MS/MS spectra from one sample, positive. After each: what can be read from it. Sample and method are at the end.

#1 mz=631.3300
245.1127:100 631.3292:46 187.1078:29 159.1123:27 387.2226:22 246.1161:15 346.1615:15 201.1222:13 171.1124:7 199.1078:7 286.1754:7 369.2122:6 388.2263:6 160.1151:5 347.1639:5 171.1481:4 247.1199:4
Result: Likely formula C27H46N6O11 ([M+H]+, ion C27H47N6O11+). Likely class: Polypeptides. (p = 0.83). Retention time: 179 s.
Peak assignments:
159.1123 C7H15N2O2+
171.1124 C8H15N2O2+
171.1481 C9H19N2O+
187.1078 C8H15N2O3+
199.1078 C9H15N2O3+
201.1222 C9H17N2O3+
286.1754 C13H24N3O4+
631.3292 C27H47N6O11+ precursor

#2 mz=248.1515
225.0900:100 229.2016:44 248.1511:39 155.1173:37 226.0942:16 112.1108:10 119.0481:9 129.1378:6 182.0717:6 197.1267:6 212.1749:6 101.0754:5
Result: Small ions: 129.1378 C7H17N2+, 112.1108 C7H14N+. Formula: undetermined. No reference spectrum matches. Retention time: 193 s.

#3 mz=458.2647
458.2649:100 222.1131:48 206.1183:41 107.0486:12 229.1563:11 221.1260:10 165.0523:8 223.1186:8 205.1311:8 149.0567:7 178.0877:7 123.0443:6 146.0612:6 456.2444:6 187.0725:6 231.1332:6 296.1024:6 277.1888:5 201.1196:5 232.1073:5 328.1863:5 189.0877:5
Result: Tentative composition C25H36N3O5+. (p = 0.61). Retention time: 202 s.
Peak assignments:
107.0486 C7H7O+
123.0443 C7H7O2+
165.0523 C7H7N3O2+•
187.0725 C10H9N3O+•
189.0877 C7H13N2O4+
206.1183 C12H16NO2+
222.1131 C12H16NO3+
229.1563 C14H19N3+•
231.1332 C10H19N2O4+
232.1073 C12H14N3O2+
277.1888 C16H25N2O2+ (C9H11NO3 lost)
296.1024 C18H16O4+•
328.1863 C15H26N3O5+ (C10H10 lost)
458.2649 C25H36N3O5+ precursor

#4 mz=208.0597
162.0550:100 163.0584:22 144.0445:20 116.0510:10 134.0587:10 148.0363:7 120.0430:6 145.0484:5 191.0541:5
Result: Neutral losses: CH2O2 to 162.0550, CH2O2 + H2O to 144.0445, C2H2O3 to 134.0587. Ranked ion formulas (unconfirmed): C10H10NO4+ 0.96. The first would be C10H9NO4 as [M+H]+. Under C10H10NO4+: main product ions: 162.0550 C9H8NO2+, 144.0445 C9H6NO+, 134.0587 C8H8NO+. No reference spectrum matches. Retention time: 162 s.

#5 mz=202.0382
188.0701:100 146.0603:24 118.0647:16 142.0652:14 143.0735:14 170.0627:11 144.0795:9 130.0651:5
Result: Formula: undetermined. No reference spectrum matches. Retention time: 87 s.

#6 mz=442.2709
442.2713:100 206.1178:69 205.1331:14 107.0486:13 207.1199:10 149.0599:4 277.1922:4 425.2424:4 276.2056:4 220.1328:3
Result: Likely formula C25H35N3O4 ([M+H]+, ion C25H36N3O4+). Likely class: Phenols. (p = 0.87). Retention time: 210 s.
Peak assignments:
107.0486 C7H7O+
149.0599 C9H9O2+
205.1331 C12H17N2O+
206.1178 C12H16NO2+
220.1328 C13H18NO2+
276.2056 C16H26N3O+ (C9H10O3 lost)
277.1922 C16H25N2O2+ (C9H11NO2 lost)
425.2424 C25H33N2O4+ (NH3 lost)
442.2713 C25H36N3O4+ precursor
Chance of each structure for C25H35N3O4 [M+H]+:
NCCCCN(CCCNC(=O)CCc1ccc(O)cc1)C(=O)CCc1ccc(O)cc1 (in silico), p=11%
O=C(CCc1ccc(O)cc1)NCCCCNCCCNC(=O)CCc1ccc(O)cc1 (in silico), p=5%
none of these, p=84%

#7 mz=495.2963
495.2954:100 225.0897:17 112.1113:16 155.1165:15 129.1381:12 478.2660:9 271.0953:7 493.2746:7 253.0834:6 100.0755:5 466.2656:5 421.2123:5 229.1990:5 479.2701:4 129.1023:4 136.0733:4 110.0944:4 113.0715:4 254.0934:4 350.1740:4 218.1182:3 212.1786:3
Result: Likely formula C28H38N4O4 ([M+H]+, ion C28H39N4O4+). A better scan would help confirm this. (p = 0.92). Retention time: 192 s.
Peak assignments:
100.0755 C5H10NO+
112.1113 C7H14N+
113.0715 C5H9N2O+
129.1023 C6H13N2O+
129.1381 C7H17N2+
218.1182 C13H16NO2+
225.0897 C15H13O2+
253.0834 C14H11N3O2+•
271.0953 C16H15O4+
350.1740 C22H24NO3+ (C6H15N3O lost)
421.2123 C25H29N2O4+ (C3H10N2 lost)
478.2660 C28H36N3O4+ (NH3 lost)
495.2954 C28H39N4O4+ precursor

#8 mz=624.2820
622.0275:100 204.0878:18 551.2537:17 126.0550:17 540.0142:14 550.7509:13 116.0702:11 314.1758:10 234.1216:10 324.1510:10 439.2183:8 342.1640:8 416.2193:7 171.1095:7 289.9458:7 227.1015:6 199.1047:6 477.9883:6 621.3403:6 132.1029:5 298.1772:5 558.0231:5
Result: Small ions: 126.0550 C6H8NO2+, 116.0702 C5H10NO2+. Formula: undetermined. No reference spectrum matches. Retention time: 210 s.

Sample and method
Sample origin: Homo sapiens
Acquired on: maXis
Study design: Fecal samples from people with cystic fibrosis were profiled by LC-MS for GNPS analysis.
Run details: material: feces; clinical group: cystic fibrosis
Project: CF Fecal study
